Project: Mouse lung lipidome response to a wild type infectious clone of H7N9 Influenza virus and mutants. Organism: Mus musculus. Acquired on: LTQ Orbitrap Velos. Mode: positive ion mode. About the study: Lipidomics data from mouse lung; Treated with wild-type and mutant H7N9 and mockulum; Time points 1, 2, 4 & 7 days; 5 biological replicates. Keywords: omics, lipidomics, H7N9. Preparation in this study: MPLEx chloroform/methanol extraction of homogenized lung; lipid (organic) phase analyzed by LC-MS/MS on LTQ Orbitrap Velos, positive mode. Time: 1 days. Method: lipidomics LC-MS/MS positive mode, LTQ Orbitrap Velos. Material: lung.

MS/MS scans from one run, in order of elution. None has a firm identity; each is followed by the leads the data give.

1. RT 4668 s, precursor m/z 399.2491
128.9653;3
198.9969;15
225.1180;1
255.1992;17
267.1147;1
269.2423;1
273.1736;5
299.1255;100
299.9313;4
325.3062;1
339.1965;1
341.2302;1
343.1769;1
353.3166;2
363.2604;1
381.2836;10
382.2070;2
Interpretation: Composition C18H40O7P+; not identified further. A better scan would help confirm this.

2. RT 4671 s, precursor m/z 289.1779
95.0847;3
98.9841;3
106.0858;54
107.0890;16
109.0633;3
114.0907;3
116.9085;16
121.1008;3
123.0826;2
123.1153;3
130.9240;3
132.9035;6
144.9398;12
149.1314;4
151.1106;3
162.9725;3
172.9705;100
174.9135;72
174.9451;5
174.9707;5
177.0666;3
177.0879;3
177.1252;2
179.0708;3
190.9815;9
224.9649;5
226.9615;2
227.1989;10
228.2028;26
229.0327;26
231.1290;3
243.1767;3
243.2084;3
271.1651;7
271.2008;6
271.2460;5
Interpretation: Ion formula probably C18H25O3+. This spectrum alone may not be enough to confirm it. Much of the strong signal is not assigned to this ion.

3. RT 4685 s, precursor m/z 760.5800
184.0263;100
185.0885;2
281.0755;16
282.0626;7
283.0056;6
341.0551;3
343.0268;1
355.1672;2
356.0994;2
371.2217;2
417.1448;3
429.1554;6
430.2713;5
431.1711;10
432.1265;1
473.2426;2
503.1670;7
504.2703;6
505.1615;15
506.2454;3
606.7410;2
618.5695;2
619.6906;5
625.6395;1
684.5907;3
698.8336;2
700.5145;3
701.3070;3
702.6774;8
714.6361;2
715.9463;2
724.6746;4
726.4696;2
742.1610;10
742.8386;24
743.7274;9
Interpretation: Ion formula probably C42H83NO8P+. A better scan would help confirm this. Much of the strong signal is not assigned to this ion.

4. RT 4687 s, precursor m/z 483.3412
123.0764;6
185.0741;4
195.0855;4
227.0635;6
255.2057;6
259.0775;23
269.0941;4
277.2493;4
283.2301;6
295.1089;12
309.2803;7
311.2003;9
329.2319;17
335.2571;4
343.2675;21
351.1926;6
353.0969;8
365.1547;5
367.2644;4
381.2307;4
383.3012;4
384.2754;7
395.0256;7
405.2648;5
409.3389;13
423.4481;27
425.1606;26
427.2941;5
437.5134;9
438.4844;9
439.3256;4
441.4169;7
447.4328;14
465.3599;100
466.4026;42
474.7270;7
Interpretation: Ion formula probably C29H48NaO4+. This ion alone may not settle the call.

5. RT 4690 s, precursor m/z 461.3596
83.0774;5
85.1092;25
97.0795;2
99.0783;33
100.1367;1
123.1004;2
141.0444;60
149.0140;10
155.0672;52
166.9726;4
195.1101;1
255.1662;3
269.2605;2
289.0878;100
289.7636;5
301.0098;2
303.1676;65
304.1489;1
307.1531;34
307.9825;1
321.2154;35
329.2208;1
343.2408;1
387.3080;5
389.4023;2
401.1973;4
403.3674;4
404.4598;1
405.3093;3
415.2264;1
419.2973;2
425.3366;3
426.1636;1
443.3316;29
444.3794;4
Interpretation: Composition C29H49O4+; not identified further. A better scan would help confirm this. Much of the strong signal is not assigned to this ion.

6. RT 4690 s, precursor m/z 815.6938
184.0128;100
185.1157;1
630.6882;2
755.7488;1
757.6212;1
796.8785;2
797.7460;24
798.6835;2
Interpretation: A weak lead: SM 42:1;O2, C47H96N2O6P, [M]+.

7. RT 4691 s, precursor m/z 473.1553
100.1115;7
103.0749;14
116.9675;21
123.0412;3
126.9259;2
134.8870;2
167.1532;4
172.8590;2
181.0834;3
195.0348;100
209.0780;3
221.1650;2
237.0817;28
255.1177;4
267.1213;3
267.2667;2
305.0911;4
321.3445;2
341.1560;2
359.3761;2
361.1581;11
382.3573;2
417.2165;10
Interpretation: Fragments with one fitting formula: 103.0749 C5H11O2+, 100.1115 C6H14N+.

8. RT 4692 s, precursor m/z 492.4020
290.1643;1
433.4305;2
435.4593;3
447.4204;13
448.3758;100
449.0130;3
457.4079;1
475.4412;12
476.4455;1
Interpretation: Tentative formulas, best first: C30H54NO4+ (39% of fragment height).

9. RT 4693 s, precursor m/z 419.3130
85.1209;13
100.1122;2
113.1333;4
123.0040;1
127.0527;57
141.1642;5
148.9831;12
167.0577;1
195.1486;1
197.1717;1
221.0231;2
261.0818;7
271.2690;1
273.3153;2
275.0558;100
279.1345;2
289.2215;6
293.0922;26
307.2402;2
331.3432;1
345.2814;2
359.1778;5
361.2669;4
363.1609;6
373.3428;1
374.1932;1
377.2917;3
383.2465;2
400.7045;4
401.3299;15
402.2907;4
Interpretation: Ion formula probably C26H43O4+. A better scan would help confirm this. Much of the strong signal is not assigned to this ion.

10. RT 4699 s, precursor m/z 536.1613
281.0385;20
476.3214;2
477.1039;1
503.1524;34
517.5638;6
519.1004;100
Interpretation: Reads as siloxane background ion. A better scan would help confirm this.

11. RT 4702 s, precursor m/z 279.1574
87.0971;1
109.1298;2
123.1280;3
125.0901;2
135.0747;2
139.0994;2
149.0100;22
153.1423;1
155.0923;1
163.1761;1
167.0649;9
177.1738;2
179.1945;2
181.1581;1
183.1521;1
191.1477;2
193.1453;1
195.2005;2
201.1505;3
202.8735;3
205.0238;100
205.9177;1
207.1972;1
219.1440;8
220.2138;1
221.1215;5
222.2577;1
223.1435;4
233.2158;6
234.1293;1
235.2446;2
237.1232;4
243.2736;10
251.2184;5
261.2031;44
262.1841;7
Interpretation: Composition C16H23O4+; not identified further. A better scan would help confirm this. Much of the strong signal is not assigned to this ion.

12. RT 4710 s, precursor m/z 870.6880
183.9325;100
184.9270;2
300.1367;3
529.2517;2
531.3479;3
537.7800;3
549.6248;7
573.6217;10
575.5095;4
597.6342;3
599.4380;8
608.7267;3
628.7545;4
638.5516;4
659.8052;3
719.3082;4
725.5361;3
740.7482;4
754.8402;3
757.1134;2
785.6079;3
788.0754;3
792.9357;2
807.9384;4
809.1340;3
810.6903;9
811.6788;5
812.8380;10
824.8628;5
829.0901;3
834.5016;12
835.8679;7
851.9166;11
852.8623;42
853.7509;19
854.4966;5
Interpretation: Ion formula probably C50H97NO8P+. Much of the strong signal is not assigned to this ion.

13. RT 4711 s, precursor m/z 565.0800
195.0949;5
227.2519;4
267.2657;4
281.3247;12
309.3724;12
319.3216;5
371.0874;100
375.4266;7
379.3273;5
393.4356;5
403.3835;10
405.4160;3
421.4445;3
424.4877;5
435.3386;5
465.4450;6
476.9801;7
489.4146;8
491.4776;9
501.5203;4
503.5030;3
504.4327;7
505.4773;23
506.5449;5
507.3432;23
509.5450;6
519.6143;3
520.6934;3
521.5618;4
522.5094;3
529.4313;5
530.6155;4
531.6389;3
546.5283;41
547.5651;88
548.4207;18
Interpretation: [M+H]+ of C16H26N2O16P2; a weak lead is dTDP-D-glucose, Cc1cn(C2CC(O)C(COP(=O)(O)OP(=O)(O)OC3OC(CO)C(O)C(O)C3O)O2)c(=O)[nH]c1=O or something close to it.

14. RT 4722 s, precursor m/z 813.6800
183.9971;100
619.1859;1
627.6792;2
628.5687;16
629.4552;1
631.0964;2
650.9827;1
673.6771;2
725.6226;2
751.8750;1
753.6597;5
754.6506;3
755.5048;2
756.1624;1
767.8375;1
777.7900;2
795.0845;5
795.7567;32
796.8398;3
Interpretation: Ion formula probably C47H94N2O6P+. A better scan would help confirm this. Much of the strong signal is not assigned to this ion.

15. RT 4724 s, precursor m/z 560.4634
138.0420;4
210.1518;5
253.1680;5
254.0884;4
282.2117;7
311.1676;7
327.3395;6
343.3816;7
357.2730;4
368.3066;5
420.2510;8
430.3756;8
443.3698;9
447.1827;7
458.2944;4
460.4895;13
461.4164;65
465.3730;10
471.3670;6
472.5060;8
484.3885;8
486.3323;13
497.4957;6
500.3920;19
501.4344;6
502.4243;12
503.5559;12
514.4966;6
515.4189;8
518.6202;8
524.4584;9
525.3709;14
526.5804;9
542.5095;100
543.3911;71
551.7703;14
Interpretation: Ion formula probably C35H62NO4+. A better scan would help confirm this.

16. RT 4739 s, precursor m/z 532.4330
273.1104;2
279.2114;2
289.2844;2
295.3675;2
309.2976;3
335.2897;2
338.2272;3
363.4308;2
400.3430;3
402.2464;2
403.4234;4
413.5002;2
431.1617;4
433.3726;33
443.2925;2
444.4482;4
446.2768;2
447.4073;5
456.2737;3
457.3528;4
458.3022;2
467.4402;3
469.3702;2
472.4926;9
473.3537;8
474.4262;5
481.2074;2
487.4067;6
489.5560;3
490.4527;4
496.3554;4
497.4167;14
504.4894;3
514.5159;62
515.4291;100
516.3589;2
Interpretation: Ion formula probably C33H58NO4+.
